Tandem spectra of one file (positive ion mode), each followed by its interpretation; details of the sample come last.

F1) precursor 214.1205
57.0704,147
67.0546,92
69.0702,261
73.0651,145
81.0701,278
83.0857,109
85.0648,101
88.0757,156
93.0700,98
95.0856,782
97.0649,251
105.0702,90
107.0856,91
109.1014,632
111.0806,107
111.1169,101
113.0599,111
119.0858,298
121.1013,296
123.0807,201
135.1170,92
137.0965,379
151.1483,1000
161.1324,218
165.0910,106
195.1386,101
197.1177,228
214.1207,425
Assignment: Composition C12H17NNaO+; not identified further. Another ion of the same compound would help confirm this. Estimated probability 0.96. tR 4.0 min.
Peaks:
  m/z 214.1207 C12H17NNaO+ precursor
  m/z 197.1177 C12H16NNa+•
  m/z 161.1324 C12H17+ loss of NNaO
  m/z 137.0965 C9H13O+ loss of C3H4NNa
  m/z 135.1170 C10H15+ loss of C2H2NNaO
  m/z 123.0807 C8H11O+ loss of C4H6NNa
  m/z 121.1013 C9H13+ loss of C3H4NNaO
  m/z 119.0858 C9H11+ loss of C3H6NNaO
  m/z 111.1169 C8H15+
  m/z 111.0806 C7H11O+
  m/z 109.1014 C8H13+
  m/z 107.0856 C8H11+
  m/z 105.0702 C8H9+
  m/z 97.0649 C6H9O+
  m/z 95.0856 C7H11+
  m/z 93.0700 C7H9+
  m/z 88.0757 C4H10NO+
  m/z 85.0648 C5H9O+
  m/z 83.0857 C6H11+
  m/z 81.0701 C6H9+
  m/z 73.0651 C4H9O+
  m/z 69.0702 C5H9+
  m/z 67.0546 C5H7+
  m/z 57.0704 C4H9+

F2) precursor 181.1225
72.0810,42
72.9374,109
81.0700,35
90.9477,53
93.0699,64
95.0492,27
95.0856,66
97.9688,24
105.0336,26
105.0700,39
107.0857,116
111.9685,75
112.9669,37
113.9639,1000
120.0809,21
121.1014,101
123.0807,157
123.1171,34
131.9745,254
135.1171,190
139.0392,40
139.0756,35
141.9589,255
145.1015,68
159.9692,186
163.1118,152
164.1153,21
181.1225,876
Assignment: Tentative composition C11H17O2+. Another ion of the same compound would help confirm this. Much of the strong signal is not assigned to this ion. tR 4.0 min.

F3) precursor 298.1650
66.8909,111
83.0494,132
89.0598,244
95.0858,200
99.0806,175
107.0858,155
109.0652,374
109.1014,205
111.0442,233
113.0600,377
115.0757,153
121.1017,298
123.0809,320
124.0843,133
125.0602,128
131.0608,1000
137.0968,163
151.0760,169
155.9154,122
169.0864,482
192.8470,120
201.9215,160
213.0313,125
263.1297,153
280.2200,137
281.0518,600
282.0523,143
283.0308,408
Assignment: Likely formula C15H20O5 ([M+NH4]+, ion C15H24NO5+). A better scan would help confirm this. Estimated probability 0.76. tR 4.0 min.
Possible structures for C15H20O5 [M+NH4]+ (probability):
  Phaseic acid, CC(C=CC1(O)C2(C)COC1(C)CC(=O)C2)=CC(=O)O (32%)
  something else (68%)
Peaks:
  m/z 169.0864 C9H13O3+
  m/z 151.0760 C9H11O2+
  m/z 137.0968 C9H13O+
  m/z 125.0602 C7H9O2+
  m/z 123.0809 C8H11O+
  m/z 121.1017 C9H13+
  m/z 115.0757 C6H11O2+
  m/z 113.0600 C6H9O2+
  m/z 111.0442 C6H7O2+
  m/z 109.1014 C8H13+
  m/z 109.0652 C7H9O+
  m/z 107.0858 C8H11+
  m/z 99.0806 C6H11O+
  m/z 95.0858 C7H11+
  m/z 89.0598 C4H9O2+
  m/z 83.0494 C5H7O+

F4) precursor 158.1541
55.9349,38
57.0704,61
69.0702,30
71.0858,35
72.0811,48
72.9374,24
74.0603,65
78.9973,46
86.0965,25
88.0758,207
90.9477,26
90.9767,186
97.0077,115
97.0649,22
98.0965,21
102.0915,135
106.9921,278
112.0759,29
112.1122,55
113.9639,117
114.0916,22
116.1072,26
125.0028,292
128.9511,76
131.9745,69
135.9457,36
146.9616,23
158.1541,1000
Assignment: Composition C9H20NO+; not identified further. tR 4.0 min.

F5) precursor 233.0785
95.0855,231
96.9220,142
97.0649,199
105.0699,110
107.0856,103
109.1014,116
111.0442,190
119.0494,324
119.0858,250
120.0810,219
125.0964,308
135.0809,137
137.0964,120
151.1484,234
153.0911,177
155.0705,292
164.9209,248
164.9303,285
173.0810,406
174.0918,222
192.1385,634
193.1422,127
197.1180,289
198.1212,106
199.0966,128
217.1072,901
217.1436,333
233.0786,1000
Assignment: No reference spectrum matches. No confident formula. By mass alone: 155.0705 C8H11O3+, 137.0964 C9H13O+, 135.0809 C9H11O+, 125.0964 C8H13O+, 119.0858 C9H11+, 111.0442 C6H7O2+, 109.1014 C8H13+, 107.0856 C8H11+, 105.0699 C8H9+, 97.0649 C6H9O+, 95.0855 C7H11+. tR 4.1 min.

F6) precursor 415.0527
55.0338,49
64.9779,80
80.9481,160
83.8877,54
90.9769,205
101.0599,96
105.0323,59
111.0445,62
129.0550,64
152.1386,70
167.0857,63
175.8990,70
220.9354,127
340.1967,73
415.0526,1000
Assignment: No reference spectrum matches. No confident formula. By mass alone: 129.0550 C6H9O3+, 111.0445 C6H7O2+, 101.0599 C5H9O2+. tR 4.1 min.

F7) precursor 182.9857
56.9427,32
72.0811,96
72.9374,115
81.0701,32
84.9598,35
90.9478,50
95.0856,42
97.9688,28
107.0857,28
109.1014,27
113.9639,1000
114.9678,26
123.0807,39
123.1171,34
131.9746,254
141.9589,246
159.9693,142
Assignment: Likely inorganic or metal-containing ion. Estimated probability 0.80. tR 4.1 min.

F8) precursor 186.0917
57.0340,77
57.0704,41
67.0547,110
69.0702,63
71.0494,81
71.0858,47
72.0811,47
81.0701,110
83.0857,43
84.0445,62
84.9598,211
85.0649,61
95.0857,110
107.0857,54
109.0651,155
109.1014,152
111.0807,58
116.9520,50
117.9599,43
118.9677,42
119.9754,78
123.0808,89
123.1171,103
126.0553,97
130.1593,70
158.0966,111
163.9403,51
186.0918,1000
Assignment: Tentative composition C12H12NO+. This spectrum alone may not be enough to confirm it. tR 4.1 min.

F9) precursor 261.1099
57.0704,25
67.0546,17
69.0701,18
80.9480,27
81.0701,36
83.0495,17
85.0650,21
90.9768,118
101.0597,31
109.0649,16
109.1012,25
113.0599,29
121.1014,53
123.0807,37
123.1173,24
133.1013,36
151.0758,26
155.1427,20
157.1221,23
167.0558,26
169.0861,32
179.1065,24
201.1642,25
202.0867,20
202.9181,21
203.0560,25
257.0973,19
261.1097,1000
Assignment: Likely formula C13H18O4 ([M+Na]+, ion C13H18NaO4+). Another ion of the same compound would help confirm this. Estimated probability 0.81. tR 4.1 min.
Peaks:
  m/z 261.1097 C13H18NaO4+ precursor
  m/z 179.1065 C11H15O2+ loss of C2H3NaO2
  m/z 169.0861 C9H13O3+ loss of C4H5NaO
  m/z 157.1221 C9H17O2+
  m/z 151.0758 C9H11O2+
  m/z 133.1013 C10H13+
  m/z 123.1173 C9H15+
  m/z 123.0807 C8H11O+
  m/z 121.1014 C9H13+
  m/z 113.0599 C6H9O2+
  m/z 109.1012 C8H13+
  m/z 109.0649 C7H9O+
  m/z 101.0597 C5H9O2+
  m/z 85.0650 C5H9O+
  m/z 83.0495 C5H7O+
  m/z 81.0701 C6H9+
  m/z 69.0701 C5H9+
  m/z 67.0546 C5H7+
  m/z 57.0704 C4H9+

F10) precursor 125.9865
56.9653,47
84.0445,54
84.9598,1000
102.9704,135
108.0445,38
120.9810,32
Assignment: Reads as calcium adduct ion (CaC3H4NO2+). Estimated probability 0.65. tR 4.1 min.

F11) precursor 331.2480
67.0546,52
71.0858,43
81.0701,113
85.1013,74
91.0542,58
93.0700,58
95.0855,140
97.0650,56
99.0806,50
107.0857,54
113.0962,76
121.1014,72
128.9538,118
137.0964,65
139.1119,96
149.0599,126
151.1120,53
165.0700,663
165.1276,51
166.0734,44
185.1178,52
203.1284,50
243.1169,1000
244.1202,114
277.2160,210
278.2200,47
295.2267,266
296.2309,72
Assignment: Likely formula C18H34O5 ([M+H]+, ion C18H35O5+). tR 4.1 min.

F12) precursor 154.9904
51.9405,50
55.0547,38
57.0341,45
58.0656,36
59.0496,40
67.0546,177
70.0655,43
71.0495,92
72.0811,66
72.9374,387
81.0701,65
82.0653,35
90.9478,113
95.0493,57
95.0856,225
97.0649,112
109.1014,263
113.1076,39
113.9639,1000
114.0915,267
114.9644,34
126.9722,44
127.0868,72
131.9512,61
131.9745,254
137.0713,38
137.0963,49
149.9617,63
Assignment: Reads as iron adduct ion (FeC4H7N2O+). Estimated probability 0.96. tR 4.1 min.

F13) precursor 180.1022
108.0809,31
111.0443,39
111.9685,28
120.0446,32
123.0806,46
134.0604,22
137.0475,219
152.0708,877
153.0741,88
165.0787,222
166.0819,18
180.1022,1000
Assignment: Tentatively ethyl 4-(methylamino)benzoate, CCOC(=O)c1ccc(NC)cc1 (C10H13NO2, [M+H]+). Likely class: Benzene and substituted derivatives. Estimated probability 0.53. tR 4.1 min.
Possible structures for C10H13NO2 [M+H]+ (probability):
  ethyl 4-(methylamino)benzoate, CCOC(=O)c1ccc(NC)cc1 (53%)
  something else (47%)
Peaks:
  m/z 180.1022 C10H14NO2+ precursor
  m/z 165.0787 C9H11NO2+•
  m/z 152.0708 C8H10NO2+ loss of C2H4
  m/z 137.0475 C7H7NO2+•
  m/z 123.0806 C8H11O+ loss of C2H3NO
  m/z 111.0443 C6H7O2+ loss of C4H7N

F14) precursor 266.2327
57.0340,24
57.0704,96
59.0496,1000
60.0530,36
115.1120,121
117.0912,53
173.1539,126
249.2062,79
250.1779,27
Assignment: Tentatively Tri(propylene glycol) butyl ether, CCCCOCC(C)OCC(C)OCC(C)O or a related isomer (C13H28O4, [M+NH4]+). Likely class: Organooxygen compounds. Estimated probability 0.56. tR 4.1 min.
Possible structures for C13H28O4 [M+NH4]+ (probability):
  Tri(propylene glycol) butyl ether, CCCCOCC(C)OCC(C)OCC(C)O (37%)
  3-[3-(3-butoxypropoxy)propoxy]propan-1-ol, CCCCOCCCOCCCOCCCO (14%)
  something else (49%)
Peaks:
  m/z 249.2062 C13H29O4+ loss of NH3
  m/z 173.1539 C10H21O2+ loss of C3H11NO2
  m/z 117.0912 C6H13O2+
  m/z 115.1120 C7H15O+
  m/z 59.0496 C3H7O+
  m/z 57.0704 C4H9+

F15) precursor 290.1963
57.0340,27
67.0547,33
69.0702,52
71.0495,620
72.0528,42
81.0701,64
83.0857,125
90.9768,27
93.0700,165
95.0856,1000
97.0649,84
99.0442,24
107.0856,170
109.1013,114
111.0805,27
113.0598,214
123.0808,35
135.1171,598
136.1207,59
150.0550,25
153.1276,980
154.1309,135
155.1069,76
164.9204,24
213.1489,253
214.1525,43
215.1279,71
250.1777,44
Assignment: Likely formula C14H24O5 ([M+NH4]+, ion C14H28NO5+). Estimated probability 0.82. tR 4.1 min.
Peaks:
  m/z 215.1279 C11H19O4+ loss of C3H9NO
  m/z 213.1489 C12H21O3+ loss of C2H7NO2
  m/z 155.1069 C9H15O2+
  m/z 153.1276 C10H17O+
  m/z 135.1171 C10H15+
  m/z 113.0598 C6H9O2+
  m/z 109.1013 C8H13+
  m/z 107.0856 C8H11+
  m/z 97.0649 C6H9O+
  m/z 95.0856 C7H11+
  m/z 93.0700 C7H9+
  m/z 83.0857 C6H11+
  m/z 81.0701 C6H9+
  m/z 71.0495 C4H7O+
  m/z 69.0702 C5H9+

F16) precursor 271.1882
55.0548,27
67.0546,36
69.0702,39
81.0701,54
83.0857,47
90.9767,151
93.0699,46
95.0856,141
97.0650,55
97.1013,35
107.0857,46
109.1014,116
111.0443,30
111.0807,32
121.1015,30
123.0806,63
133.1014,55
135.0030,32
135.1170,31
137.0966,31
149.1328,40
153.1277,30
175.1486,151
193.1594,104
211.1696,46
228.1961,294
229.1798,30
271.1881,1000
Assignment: Composition C13H28NaO4+; not identified further. Likely class: Organooxygen compounds. Another ion of the same compound would help confirm this. Estimated probability 0.97. tR 4.1 min.
Peaks:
  m/z 271.1881 C13H28NaO4+ precursor
  m/z 229.1798 C13H25O3+ loss of H3NaO
  m/z 211.1696 C13H23O2+ loss of H5NaO2
  m/z 193.1594 C13H21O+ loss of H7NaO3
  m/z 175.1486 C13H19+ loss of H9NaO4
  m/z 153.1277 C10H17O+
  m/z 149.1328 C11H17+
  m/z 137.0966 C9H13O+
  m/z 135.1170 C10H15+
  m/z 133.1014 C10H13+
  m/z 123.0806 C8H11O+
  m/z 121.1015 C9H13+
  m/z 111.0807 C7H11O+
  m/z 109.1014 C8H13+
  m/z 107.0857 C8H11+
  m/z 97.1013 C7H13+
  m/z 97.0650 C6H9O+
  m/z 95.0856 C7H11+
  m/z 93.0699 C7H9+
  m/z 83.0857 C6H11+
  m/z 81.0701 C6H9+
  m/z 69.0702 C5H9+
  m/z 67.0546 C5H7+
  m/z 55.0548 C4H7+

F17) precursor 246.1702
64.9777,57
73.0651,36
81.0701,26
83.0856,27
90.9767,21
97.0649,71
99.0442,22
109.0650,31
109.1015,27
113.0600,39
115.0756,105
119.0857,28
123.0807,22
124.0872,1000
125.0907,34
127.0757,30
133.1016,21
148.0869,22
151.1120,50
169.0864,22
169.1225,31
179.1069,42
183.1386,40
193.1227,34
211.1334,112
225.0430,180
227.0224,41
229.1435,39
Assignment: Likely formula C12H20O4 ([M+NH4]+, ion C12H24NO4+). tR 4.1 min.

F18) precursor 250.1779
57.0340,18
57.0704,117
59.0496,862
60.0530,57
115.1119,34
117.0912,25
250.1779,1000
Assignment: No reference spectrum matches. No confident formula. By mass alone: 59.0496 C3H7O+, 57.0704 C4H9+. tR 4.1 min.

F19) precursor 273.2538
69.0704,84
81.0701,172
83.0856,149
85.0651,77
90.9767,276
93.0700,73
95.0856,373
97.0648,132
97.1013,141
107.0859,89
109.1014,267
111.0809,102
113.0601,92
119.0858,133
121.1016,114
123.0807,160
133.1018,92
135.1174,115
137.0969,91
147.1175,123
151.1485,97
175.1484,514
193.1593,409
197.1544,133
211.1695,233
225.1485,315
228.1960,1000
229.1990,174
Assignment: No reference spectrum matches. Tentative formulas, best first: C15H33N2O2+ 0.08. Losses from the precursor: C2H7N to 228.1960. By mass alone: 151.1485 C11H19+, 109.1014 C8H13+, 97.1013 C7H13+, 95.0856 C7H11+, 85.0651 C5H9O+, 83.0856 C6H11+, 81.0701 C6H9+, 69.0704 C5H9+. tR 4.2 min.

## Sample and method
Sample metadata: blank or medium control
